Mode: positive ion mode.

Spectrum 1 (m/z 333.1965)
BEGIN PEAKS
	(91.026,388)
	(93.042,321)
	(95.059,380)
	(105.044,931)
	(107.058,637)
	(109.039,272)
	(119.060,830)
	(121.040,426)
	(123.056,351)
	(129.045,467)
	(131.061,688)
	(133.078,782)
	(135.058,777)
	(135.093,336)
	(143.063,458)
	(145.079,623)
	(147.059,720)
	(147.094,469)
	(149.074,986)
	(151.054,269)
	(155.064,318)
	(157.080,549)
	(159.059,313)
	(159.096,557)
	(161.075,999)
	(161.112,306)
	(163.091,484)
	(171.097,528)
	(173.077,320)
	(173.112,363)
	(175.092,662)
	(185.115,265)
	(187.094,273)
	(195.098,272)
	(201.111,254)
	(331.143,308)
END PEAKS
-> By mass alone: 129.045 C8H5N2+, 119.060 C7H7N2+. Retention 1.4 min.

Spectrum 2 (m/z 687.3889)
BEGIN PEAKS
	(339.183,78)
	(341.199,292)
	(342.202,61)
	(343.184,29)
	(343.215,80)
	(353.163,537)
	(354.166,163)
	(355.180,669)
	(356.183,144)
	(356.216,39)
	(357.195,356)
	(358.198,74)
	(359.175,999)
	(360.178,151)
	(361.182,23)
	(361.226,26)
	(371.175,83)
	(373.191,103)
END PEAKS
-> Tentative formulas, best first: C34H59N2O10S+ (100% of fragment height). Retention 2.9 min.

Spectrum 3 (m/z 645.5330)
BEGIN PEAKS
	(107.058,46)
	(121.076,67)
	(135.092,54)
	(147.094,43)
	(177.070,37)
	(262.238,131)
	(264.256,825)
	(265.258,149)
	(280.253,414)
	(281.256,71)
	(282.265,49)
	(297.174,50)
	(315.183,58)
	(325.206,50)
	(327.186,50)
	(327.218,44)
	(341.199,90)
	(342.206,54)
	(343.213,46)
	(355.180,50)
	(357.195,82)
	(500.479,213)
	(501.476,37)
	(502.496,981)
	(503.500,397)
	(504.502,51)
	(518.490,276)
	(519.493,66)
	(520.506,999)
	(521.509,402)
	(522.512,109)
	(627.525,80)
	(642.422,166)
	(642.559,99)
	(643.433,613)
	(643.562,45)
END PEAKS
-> Tentative formulas, best first: C38H69N4O4+ (51% of fragment height). By mass alone: 135.092 C8H11N2+. Retention 7.1 min.

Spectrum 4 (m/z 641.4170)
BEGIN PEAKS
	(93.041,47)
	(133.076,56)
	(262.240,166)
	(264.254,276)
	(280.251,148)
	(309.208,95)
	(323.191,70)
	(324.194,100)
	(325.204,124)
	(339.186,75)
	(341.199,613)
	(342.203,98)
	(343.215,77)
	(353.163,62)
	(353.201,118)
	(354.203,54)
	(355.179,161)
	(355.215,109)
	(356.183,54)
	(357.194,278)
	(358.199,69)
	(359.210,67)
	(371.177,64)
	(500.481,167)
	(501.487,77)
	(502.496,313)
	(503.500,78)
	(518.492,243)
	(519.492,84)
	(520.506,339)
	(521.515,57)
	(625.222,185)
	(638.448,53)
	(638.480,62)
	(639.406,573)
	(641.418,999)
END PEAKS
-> Unknown. Retention 8.2 min.

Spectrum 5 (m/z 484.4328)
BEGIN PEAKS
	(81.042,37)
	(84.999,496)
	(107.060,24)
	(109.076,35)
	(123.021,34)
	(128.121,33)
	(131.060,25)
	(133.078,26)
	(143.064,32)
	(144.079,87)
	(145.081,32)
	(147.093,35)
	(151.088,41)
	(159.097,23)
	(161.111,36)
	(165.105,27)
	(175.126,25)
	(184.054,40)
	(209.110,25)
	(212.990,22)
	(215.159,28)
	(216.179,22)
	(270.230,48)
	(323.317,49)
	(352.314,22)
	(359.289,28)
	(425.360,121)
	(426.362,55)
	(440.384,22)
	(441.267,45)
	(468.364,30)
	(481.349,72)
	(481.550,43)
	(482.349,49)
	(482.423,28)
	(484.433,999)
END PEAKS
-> By mass alone: 109.076 C6H9N2+. Retention 8.4 min.

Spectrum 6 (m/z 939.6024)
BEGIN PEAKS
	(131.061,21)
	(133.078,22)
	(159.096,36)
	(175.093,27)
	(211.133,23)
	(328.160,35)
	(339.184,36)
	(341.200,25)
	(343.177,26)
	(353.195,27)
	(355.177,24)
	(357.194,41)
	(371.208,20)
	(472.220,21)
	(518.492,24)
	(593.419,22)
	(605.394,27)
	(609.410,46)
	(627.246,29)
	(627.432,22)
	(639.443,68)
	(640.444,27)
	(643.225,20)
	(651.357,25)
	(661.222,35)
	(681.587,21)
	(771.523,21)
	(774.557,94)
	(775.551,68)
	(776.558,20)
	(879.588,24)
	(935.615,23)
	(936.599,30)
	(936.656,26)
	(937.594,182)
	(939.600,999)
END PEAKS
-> Unknown. Retention 9.3 min.

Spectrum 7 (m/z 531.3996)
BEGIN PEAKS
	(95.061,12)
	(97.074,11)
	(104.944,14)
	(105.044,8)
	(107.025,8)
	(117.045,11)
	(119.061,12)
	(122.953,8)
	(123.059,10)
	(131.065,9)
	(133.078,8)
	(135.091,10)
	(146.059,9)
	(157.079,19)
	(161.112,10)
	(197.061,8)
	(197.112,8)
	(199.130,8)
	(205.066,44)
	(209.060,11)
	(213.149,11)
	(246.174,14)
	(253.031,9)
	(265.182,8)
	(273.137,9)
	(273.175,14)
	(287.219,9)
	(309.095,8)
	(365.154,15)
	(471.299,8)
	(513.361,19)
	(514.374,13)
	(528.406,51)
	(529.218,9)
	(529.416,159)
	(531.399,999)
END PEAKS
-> By mass alone: 119.061 C7H7N2+, 117.045 C7H5N2+, 95.061 C5H7N2+. Retention 9.4 min.

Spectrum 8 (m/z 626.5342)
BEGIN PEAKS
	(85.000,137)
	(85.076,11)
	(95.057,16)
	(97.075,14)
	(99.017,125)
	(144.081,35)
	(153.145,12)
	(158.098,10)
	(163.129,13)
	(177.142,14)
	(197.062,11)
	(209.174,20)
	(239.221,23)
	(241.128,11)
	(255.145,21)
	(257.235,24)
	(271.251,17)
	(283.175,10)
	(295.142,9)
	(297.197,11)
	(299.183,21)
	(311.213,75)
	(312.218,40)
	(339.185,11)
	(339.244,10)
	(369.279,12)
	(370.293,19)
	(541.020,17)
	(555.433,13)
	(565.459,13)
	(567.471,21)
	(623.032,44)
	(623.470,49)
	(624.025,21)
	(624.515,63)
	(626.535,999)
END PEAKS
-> By mass alone: 144.081 C10H10N+, 85.076 C4H9N2+. Retention 10.9 min.

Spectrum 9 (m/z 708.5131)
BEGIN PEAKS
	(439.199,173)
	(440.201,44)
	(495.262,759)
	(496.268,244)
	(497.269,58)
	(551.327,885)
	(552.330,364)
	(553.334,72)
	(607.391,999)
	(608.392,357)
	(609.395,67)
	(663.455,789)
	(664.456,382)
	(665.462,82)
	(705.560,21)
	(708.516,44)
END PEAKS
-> Tentative formulas, best first: C44H71NO4P+ (41% of fragment height). Neutral losses: C2H7N to 663.455. Retention 11.0 min.

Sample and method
Species: Sarcophyton glaucum
Mass spectrometer: maXis
Latitude and longitude as deposited: 7.26 N, 134.52 E
Material: soft coral crude extract
Extract: dichloromethane-methanol (1:1)
Method: C18 reverse phase, ESI positive, maXis
Strain: S. glaucum clade D
Setting: Short Drop-Off, outer slope
Study: Sarcophyton coral samples from Palau
Repository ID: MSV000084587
